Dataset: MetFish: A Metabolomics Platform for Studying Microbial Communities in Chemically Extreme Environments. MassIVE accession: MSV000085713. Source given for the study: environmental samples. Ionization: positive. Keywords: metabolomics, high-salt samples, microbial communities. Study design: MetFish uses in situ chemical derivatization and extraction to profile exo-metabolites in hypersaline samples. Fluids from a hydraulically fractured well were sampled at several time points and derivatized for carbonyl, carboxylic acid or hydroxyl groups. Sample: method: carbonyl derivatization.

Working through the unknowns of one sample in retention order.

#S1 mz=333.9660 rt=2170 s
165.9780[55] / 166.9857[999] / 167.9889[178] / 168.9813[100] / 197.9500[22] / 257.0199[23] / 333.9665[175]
Reads as inorganic or metal-containing ion.

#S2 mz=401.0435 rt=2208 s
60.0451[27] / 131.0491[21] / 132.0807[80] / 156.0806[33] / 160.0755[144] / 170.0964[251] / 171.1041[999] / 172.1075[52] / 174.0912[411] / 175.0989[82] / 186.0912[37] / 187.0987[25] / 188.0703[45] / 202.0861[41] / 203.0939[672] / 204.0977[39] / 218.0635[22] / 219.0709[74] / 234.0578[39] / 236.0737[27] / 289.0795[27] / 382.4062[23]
C19H17N2O2S3+; most likely C19H16N2O2S3 as [M+H]+. No structure assigned.

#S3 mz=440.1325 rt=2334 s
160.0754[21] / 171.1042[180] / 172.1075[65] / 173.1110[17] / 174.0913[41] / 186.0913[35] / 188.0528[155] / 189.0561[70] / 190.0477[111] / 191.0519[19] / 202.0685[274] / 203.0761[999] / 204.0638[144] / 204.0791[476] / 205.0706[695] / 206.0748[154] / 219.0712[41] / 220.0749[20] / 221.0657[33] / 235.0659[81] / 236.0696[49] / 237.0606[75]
Candidate ion formulas, none certain: C15H26N3O10S+ (100% of fragment height); C18H22N3O10+ (100% of fragment height).

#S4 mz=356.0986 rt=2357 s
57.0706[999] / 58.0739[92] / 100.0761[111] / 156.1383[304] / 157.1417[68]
Candidate ion formulas, none certain: C15H18NO9+ (77% of fragment height). Fragments with one fitting formula: 57.0706 C4H9+.

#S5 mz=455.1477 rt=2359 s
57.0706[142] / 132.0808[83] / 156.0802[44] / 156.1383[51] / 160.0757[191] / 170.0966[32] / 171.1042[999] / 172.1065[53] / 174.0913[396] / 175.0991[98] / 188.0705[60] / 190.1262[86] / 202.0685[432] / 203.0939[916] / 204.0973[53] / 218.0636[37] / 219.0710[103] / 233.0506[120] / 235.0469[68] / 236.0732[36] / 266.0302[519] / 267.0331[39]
Main product ions: 266.0302 C12H12NO2S2+, 203.0939 C10H19S2+, 202.0685 C12H12NS+. Ion formula probably C21H31N2O3S3+.

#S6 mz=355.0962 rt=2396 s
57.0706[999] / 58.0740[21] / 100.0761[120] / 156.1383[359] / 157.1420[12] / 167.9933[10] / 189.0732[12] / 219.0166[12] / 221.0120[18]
Candidate ion formulas, none certain: C15H19N2O6S+ (90% of fragment height). Fragments with one fitting formula: 57.0706 C4H9+.

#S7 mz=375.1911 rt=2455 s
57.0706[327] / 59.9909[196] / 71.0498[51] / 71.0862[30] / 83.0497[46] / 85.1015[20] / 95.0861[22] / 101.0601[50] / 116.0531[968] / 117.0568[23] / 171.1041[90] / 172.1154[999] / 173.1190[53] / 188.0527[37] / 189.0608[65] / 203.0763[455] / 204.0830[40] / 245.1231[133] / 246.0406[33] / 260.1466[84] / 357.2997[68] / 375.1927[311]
Neutral losses: C8H13NO5 to 172.1154. Fragments with one fitting formula: 57.0706 C4H9+.

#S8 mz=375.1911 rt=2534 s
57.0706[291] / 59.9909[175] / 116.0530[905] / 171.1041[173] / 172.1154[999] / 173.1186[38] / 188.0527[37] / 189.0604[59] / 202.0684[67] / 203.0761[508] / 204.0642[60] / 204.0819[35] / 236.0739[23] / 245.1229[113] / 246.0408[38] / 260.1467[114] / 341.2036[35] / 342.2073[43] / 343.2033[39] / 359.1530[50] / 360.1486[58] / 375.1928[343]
Neutral losses: C8H13NO5 to 172.1154. Fragments with one fitting formula: 57.0706 C4H9+.

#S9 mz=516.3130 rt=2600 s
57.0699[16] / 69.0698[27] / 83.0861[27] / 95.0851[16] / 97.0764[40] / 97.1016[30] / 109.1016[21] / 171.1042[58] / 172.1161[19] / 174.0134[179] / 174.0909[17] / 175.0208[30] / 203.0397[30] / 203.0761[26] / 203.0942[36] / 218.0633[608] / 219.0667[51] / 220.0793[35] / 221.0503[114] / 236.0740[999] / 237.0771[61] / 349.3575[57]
Candidate ion formulas, none certain: C30H46NO4S+ (92% of fragment height).

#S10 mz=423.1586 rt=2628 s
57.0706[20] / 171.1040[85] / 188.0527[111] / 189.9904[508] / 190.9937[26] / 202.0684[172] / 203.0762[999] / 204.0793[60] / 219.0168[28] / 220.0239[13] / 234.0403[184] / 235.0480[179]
Candidate ion formulas, none certain: C20H27N2O6S+ (100% of fragment height).

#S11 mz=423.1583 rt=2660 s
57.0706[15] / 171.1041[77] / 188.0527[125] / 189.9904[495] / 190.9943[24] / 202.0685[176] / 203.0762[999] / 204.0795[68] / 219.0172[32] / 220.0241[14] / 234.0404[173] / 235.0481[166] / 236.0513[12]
Candidate ion formulas, none certain: C20H27N2O6S+ (100% of fragment height).

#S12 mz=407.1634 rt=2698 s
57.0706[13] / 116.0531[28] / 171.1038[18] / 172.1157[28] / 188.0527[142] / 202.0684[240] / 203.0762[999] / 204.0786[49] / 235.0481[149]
Candidate ion formulas, none certain: C20H27N2O5S+ (100% of fragment height).
